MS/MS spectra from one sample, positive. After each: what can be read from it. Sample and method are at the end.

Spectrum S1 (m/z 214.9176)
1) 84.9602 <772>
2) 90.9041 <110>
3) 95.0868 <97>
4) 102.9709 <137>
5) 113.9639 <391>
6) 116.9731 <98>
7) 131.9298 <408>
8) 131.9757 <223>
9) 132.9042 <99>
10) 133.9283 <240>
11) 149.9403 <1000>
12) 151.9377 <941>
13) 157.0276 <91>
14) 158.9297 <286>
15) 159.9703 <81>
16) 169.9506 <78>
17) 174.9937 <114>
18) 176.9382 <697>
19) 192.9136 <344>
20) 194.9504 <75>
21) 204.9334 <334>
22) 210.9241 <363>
Likely inorganic or metal-containing ion. Estimated probability 0.80. Retention time: 7.9 min.

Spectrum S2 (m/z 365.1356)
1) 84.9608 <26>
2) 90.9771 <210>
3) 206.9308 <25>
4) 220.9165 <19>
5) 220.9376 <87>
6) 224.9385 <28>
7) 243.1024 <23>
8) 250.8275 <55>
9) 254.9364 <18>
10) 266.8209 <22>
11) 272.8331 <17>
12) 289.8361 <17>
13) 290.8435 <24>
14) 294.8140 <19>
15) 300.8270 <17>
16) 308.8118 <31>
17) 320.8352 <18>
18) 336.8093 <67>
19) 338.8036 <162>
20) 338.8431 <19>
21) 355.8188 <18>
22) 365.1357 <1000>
Tentative composition C20H22NaO5+. Another ion of the same compound would help confirm this. Retention time: 7.9 min.

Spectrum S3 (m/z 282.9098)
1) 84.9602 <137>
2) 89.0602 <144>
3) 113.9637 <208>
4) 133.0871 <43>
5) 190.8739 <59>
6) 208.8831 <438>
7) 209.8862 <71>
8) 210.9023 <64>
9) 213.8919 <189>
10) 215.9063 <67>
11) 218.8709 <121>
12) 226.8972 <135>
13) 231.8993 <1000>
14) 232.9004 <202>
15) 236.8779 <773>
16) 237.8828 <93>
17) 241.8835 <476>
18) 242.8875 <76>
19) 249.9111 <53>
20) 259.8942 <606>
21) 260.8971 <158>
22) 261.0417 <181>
Likely inorganic or metal-containing ion. Estimated probability 0.80. Retention time: 7.9 min.

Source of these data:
Source given for the study: drinking fountain
Acquired on: Q Exactive
Preparation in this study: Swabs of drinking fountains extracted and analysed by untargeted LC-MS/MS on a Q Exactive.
Material: drinking fountain swab
Setting: public drinking fountain
Data set: Wide MS Course Human Habitat Group 5
MassIVE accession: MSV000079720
